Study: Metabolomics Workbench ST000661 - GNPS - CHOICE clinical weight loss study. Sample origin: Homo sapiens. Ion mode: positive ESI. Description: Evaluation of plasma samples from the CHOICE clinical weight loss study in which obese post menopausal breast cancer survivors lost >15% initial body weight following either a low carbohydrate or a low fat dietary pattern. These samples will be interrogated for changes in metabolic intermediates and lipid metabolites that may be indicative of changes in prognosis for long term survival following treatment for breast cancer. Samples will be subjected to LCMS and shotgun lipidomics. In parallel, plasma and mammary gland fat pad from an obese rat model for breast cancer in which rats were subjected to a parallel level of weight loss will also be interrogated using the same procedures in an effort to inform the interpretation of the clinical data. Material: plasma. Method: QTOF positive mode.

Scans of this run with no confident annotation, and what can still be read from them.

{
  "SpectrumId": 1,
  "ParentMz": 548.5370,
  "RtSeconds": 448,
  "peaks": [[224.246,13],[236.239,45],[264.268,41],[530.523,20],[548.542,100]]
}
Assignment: Tentatively the lipid Cer 36:1;O2 (C36H71NO3, [M+H-H2O]+).
Peaks:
- 548.542 C36H70NO2+ precursor
- 264.268 C18H34N+
- 236.239 C16H30N+

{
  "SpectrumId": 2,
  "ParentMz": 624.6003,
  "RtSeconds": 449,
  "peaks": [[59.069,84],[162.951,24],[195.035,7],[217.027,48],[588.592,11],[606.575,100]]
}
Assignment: Likely inorganic or metal-containing ion. This scan alone may not settle the call.

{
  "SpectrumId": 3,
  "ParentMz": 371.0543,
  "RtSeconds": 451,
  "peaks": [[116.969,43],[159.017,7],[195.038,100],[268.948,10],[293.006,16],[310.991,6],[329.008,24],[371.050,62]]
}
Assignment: Likely metal adduct ion.
